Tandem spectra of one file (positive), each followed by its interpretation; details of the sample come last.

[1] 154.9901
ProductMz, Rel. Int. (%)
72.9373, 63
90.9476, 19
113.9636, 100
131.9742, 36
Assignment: Likely inorganic or metal-containing ion. (p = 0.80). RT 410 s.

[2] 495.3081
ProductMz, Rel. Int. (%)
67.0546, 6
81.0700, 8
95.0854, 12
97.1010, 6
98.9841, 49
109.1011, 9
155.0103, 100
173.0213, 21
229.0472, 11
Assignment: Ion C24H48O8P+, likely [M+H]+ of C24H47O8P; structure open. Class: Glycerophospholipids. (p = 0.99). RT 408 s.
Assigned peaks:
229.0472 C6H14O7P+
173.0213 C3H10O6P+
155.0103 C3H8O5P+
109.1011 C8H13+
98.9841 H4O4P+
97.1010 C7H13+
95.0854 C7H11+
81.0700 C6H9+
67.0546 C5H7+

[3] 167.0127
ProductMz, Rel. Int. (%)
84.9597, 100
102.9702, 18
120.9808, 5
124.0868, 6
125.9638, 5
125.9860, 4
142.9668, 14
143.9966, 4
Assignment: Likely inorganic or metal-containing ion. (p = 0.80). RT 388 s.

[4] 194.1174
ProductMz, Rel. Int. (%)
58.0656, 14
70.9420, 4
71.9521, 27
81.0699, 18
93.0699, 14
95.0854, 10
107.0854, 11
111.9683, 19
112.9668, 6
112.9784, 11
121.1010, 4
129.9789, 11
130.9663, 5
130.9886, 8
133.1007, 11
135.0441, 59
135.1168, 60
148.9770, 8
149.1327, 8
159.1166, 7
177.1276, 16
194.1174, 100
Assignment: Ion C11H16NO2+, likely [M+H]+ of C11H15NO2; structure open. This scan alone may not settle the call. (p = 0.75). RT 403 s.
Assigned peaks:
194.1174 C11H16NO2+ precursor
135.1168 C10H15+ (CHNO2 lost)
135.0441 C8H7O2+ (C3H9N lost)
133.1007 C10H13+ (CH3NO2 lost)
121.1010 C9H13+ (C2H3NO2 lost)
107.0854 C8H11+ (C3H5NO2 lost)
95.0854 C7H11+ (C4H5NO2 lost)
93.0699 C7H9+
81.0699 C6H9+
58.0656 C3H8N+

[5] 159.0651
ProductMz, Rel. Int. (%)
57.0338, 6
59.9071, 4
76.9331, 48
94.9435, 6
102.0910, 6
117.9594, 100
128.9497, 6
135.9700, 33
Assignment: Likely inorganic or metal-containing ion. (p = 0.80). RT 416 s.

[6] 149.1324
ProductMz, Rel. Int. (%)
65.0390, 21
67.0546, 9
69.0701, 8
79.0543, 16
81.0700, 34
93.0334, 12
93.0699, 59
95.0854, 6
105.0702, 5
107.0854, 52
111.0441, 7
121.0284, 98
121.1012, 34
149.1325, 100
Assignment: The ion is C11H17+. (p = 1.00). RT 406 s.
Assigned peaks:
149.1325 C11H17+ precursor
121.1012 C9H13+ (C2H4 lost)
107.0854 C8H11+ (C3H6 lost)
105.0702 C8H9+ (C3H8 lost)
95.0854 C7H11+ (C4H6 lost)
93.0699 C7H9+ (C4H8 lost)
81.0700 C6H9+ (C5H8 lost)
79.0543 C6H7+ (C5H10 lost)
69.0701 C5H9+ (C6H8 lost)
67.0546 C5H7+ (C6H10 lost)
65.0390 C5H5+ (C6H12 lost)

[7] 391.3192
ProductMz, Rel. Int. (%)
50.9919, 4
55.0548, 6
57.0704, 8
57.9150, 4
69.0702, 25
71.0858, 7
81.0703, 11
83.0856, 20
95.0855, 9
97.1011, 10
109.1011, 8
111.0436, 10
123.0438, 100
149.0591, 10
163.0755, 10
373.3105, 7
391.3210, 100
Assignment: Ion C25H43O3+, likely [M+H]+ of C25H42O3; structure open. (p = 0.73). RT 400 s.
Candidates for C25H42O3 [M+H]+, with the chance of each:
OCCCCCCCCC=CCCCCCCCCCc1cc(O)cc(O)c1 (in silico) 0.06
CC(=O)CCCCCCCCCCCCCCCCCc1cc(O)cc(O)c1 (in silico) 0.04
something else 0.90
Assigned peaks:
391.3210 C25H43O3+ precursor
373.3105 C25H41O2+ (H2O lost)
163.0755 C10H11O2+
149.0591 C9H9O2+
123.0438 C7H7O2+
111.0436 C6H7O2+
109.1011 C8H13+
97.1011 C7H13+
95.0855 C7H11+
83.0856 C6H11+
81.0703 C6H9+
71.0858 C5H11+
69.0702 C5H9+
57.0704 C4H9+
55.0548 C4H7+

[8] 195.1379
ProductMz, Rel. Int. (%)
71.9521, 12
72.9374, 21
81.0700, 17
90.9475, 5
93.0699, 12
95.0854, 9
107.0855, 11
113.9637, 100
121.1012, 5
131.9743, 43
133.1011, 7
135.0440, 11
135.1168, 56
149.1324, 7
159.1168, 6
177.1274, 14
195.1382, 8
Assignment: Ion C12H19O2+, likely [M+H]+ of C12H18O2; structure open. Much of the strong signal is not assigned to this ion. RT 403 s.

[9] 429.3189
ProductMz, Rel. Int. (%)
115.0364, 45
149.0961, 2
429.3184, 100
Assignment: Tentative composition C22H46NaO6+. (p = 0.74). RT 409 s.
Assigned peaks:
429.3184 C22H46NaO6+ precursor
149.0961 C10H13O+
115.0364 C3H8NaO3+

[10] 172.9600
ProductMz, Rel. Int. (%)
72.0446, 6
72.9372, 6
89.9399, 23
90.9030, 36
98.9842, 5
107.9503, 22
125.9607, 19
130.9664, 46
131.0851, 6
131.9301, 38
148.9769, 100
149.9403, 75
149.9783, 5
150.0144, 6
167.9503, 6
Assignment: Likely inorganic or metal-containing ion. (p = 0.80). RT 401 s.

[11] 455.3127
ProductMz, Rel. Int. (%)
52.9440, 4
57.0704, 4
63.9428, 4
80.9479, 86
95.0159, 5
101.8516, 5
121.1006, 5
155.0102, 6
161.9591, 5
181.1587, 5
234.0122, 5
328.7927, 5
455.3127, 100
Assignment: The ion is C27H44NaO4+. This ion alone may not settle the call. RT 412 s.

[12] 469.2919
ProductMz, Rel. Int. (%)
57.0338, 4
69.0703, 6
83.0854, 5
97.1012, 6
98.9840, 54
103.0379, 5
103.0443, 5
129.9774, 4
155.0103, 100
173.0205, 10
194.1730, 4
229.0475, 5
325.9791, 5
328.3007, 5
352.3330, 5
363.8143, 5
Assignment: Probably LPG O-16:1, C22H45O8P, as [M+H]+. (p = 0.90). RT 393 s.
Assigned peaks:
229.0475 C6H14O7P+
173.0205 C3H10O6P+
155.0103 C3H8O5P+
98.9840 H4O4P+
97.1012 C7H13+
83.0854 C6H11+
69.0703 C5H9+
57.0338 C3H5O+

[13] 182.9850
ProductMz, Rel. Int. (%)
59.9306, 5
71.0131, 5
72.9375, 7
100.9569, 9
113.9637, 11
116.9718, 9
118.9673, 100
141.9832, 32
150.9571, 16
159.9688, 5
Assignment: Likely inorganic or metal-containing ion. (p = 0.80). RT 410 s.

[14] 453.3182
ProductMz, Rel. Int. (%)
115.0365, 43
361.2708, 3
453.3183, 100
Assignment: Tentative composition C24H46NaO6+. (p = 0.65). RT 394 s.
Candidates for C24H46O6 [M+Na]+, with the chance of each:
Sorbitan stearate, CCCCCCCCCCCCCCCCCC(=O)OCC(O)C1OCC(O)C1O 0.46
something else 0.54
Assigned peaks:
453.3183 C24H46NaO6+ precursor
361.2708 C21H38NaO3+ (C3H8O3 lost)
115.0365 C3H8NaO3+

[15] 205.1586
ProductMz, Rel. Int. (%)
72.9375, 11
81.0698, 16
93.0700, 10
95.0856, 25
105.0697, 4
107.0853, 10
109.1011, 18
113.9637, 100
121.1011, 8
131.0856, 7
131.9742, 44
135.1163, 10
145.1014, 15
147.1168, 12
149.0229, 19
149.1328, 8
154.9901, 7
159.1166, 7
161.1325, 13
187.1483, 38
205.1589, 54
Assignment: The ion is C14H21O+. RT 405 s.

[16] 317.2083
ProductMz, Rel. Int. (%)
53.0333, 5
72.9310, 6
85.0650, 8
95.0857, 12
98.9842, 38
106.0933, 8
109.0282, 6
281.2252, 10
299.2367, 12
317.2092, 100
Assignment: Low-mass fragments fit 109.0282 C6H5O2+, 95.0857 C7H11+, 85.0650 C5H9O+. RT 387 s.

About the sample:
Species: Rattus
Instrument: Q Exactive
Preparation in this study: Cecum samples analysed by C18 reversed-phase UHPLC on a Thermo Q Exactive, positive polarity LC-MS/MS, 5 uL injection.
Material: cecum
Method: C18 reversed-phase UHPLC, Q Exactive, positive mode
Data set: SEED - Rat Cecum
Repository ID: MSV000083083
